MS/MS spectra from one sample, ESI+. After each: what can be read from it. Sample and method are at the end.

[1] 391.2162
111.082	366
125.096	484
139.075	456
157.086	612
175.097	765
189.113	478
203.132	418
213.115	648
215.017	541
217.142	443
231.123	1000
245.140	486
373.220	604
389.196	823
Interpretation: Ion formula probably C22H31O6+. This scan alone may not settle the call. It comes off at 4.4 min.
Annotated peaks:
111.082 C7H11O+
125.096 C8H13O+
139.075 C8H11O2+
157.086 C8H13O3+
175.097 C8H15O4+
189.113 C9H17O4+
213.115 C11H17O4+
217.142 C11H21O4+
231.123 C11H19O5+
245.140 C12H21O5+

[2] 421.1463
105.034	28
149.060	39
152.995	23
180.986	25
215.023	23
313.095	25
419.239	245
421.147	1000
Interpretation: Ion formula probably C19H26NaO9+. This scan alone may not settle the call. It comes off at 4.5 min.

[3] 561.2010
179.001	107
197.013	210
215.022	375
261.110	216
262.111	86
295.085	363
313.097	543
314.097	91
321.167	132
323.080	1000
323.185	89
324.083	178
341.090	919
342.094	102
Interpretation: Candidate ion formulas, none certain: C34H29N2O6+, score 0.17. It comes off at 4.6 min.

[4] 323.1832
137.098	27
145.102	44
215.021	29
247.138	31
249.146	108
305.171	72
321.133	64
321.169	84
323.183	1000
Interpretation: Ion formula probably C18H27O5+. This scan alone may not settle the call. It comes off at 4.1 min.

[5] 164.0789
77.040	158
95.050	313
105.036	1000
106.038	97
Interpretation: Ion formula C10H11O2+; adduct and structure open. The selected precursor is its M+1 isotope peak. It comes off at 4.5 min.

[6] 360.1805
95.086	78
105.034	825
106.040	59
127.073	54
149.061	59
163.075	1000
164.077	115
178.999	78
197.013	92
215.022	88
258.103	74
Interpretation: Tentatively Di(propylene glycol) dibenzoate, CC(COCC(C)OC(=O)c1ccccc1)OC(=O)c1ccccc1 (C20H22O5, [M+NH4]+). Likely class: Benzene and substituted derivatives. It comes off at 4.5 min.
Candidates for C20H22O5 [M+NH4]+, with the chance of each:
Di(propylene glycol) dibenzoate, CC(COCC(C)OC(=O)c1ccccc1)OC(=O)c1ccccc1 (0.61)
2-(2-benzoyloxypropoxy)propyl benzoate, CC(COC(=O)c1ccccc1)OCC(C)OC(=O)c1ccccc1 (0.14)
2-(1-benzoyloxypropan-2-yloxy)propyl benzoate, CC(COC(=O)c1ccccc1)OC(C)COC(=O)c1ccccc1 (0.06)
3-(3-benzoyloxypropoxy)propyl benzoate, O=C(OCCCOCCCOC(=O)c1ccccc1)c1ccccc1 (0.04)
none of these (0.15)
Annotated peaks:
95.086 C7H11+
105.034 C7H5O+
149.061 C9H9O2+
163.075 C10H11O2+

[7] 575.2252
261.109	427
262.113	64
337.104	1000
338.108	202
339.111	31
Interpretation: Ion formula probably C31H36NaO9+. It comes off at 4.6 min.
Annotated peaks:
261.109 C13H18NaO4+

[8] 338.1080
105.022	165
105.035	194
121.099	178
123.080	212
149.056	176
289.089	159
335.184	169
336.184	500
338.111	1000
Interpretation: Ion formula probably C18H18NaO5+. The selected precursor is its M+1 isotope peak. It comes off at 4.3 min.

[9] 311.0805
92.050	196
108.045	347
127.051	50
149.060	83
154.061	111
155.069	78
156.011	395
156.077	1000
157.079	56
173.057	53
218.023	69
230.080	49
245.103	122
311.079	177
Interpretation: Likely Sulfadimethoxine, COc1cc(NS(=O)(=O)c2ccc(N)cc2)nc(OC)n1 (C12H14N4O4S, [M+H]+). Likely class: Benzene and substituted derivatives. It comes off at 3.9 min.
Candidates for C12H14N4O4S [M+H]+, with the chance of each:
Sulfadimethoxine, COc1cc(NS(=O)(=O)c2ccc(N)cc2)nc(OC)n1 (0.79)
sulphamoprine, COc1cc(OC)nc(NS(=O)(=O)c2ccc(N)cc2)n1 (0.09)
Sulfadoxine, COc1ncnc(NS(=O)(=O)c2ccc(N)cc2)c1OC (0.05)
none of these (0.07)
Annotated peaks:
92.050 C6H6N+
108.045 C6H6NO+
127.051 C5H7N2O2+
149.060 C9H9O2+
154.061 C6H8N3O2+
156.011 C6H6NO2S+
156.077 C6H10N3O2+
173.057 C6H9N2O4+
218.023 C6H8N3O4S+ loss of C6H7N
245.103 C12H13N4O2+ loss of H2O2S
311.079 precursor

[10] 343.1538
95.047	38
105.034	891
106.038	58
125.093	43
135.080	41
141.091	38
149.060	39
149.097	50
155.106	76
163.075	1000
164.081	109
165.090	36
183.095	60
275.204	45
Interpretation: Tentatively Di(propylene glycol) dibenzoate, CC(COCC(C)OC(=O)c1ccccc1)OC(=O)c1ccccc1 (C20H22O5, [M+H]+). Likely class: Benzene and substituted derivatives. It comes off at 4.2 min.
Candidates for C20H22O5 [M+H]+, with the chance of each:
Di(propylene glycol) dibenzoate, CC(COCC(C)OC(=O)c1ccccc1)OC(=O)c1ccccc1 (0.59)
2-(2-benzoyloxypropoxy)propyl benzoate, CC(COC(=O)c1ccccc1)OCC(C)OC(=O)c1ccccc1 (0.11)
3-(3-benzoyloxypropoxy)propyl benzoate, O=C(OCCCOCCCOC(=O)c1ccccc1)c1ccccc1 (0.10)
2-(1-benzoyloxypropan-2-yloxy)propyl benzoate, CC(COC(=O)c1ccccc1)OC(C)COC(=O)c1ccccc1 (0.09)
none of these (0.11)
Annotated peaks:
105.034 C7H5O+
135.080 C9H11O+
149.097 C10H13O+
155.106 C9H15O2+
163.075 C10H11O2+

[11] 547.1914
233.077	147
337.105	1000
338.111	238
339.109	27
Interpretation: Candidate ion formulas, none certain: C26H31N2O11+, score 0.08. It comes off at 4.2 min.

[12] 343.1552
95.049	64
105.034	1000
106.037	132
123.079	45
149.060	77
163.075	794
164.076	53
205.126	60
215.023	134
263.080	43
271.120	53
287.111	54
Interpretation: Tentatively Di(propylene glycol) dibenzoate, CC(COCC(C)OC(=O)c1ccccc1)OC(=O)c1ccccc1 (C20H22O5, [M+H]+). Likely class: Benzene and substituted derivatives. It comes off at 4.7 min.
Candidates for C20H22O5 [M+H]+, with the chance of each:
Di(propylene glycol) dibenzoate, CC(COCC(C)OC(=O)c1ccccc1)OC(=O)c1ccccc1 (0.59)
2-(2-benzoyloxypropoxy)propyl benzoate, CC(COC(=O)c1ccccc1)OCC(C)OC(=O)c1ccccc1 (0.11)
3-(3-benzoyloxypropoxy)propyl benzoate, O=C(OCCCOCCCOC(=O)c1ccccc1)c1ccccc1 (0.10)
2-(1-benzoyloxypropan-2-yloxy)propyl benzoate, CC(COC(=O)c1ccccc1)OC(C)COC(=O)c1ccccc1 (0.09)
none of these (0.11)
Annotated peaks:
95.049 C6H7O+
105.034 C7H5O+
123.079 C8H11O+
149.060 C9H9O2+
163.075 C10H11O2+

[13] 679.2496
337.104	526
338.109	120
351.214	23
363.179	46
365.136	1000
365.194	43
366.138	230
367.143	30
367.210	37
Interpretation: Candidate ion formulas, none certain: C29H43O18+, score 0.13. It comes off at 4.1 min.

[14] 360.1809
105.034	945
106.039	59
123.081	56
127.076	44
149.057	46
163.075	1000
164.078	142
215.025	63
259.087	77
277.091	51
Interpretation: Tentatively Di(propylene glycol) dibenzoate, CC(COCC(C)OC(=O)c1ccccc1)OC(=O)c1ccccc1 (C20H22O5, [M+NH4]+). Likely class: Benzene and substituted derivatives. It comes off at 4.0 min.
Candidates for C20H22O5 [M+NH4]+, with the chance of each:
Di(propylene glycol) dibenzoate, CC(COCC(C)OC(=O)c1ccccc1)OC(=O)c1ccccc1 (0.62)
2-(2-benzoyloxypropoxy)propyl benzoate, CC(COC(=O)c1ccccc1)OCC(C)OC(=O)c1ccccc1 (0.14)
2-(1-benzoyloxypropan-2-yloxy)propyl benzoate, CC(COC(=O)c1ccccc1)OC(C)COC(=O)c1ccccc1 (0.06)
3-(3-benzoyloxypropoxy)propyl benzoate, O=C(OCCCOCCCOC(=O)c1ccccc1)c1ccccc1 (0.04)
none of these (0.14)
Annotated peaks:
105.034 C7H5O+
123.081 C8H11O+
127.076 C7H11O2+
163.075 C10H11O2+

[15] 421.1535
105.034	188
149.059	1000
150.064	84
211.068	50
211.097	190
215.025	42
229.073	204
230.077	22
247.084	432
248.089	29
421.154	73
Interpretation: Candidate ion formulas, none certain: C19H25N4O5S+, score 0.13. It comes off at 3.8 min.

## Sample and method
Source: Homo sapiens
Instrument: maXis
Preparation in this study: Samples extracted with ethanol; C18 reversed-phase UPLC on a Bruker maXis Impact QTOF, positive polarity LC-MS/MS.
Method: C18 RP-UPLC maXis Impact positive mode
Clinical group: healthy late preterm infant
Material: skin swab
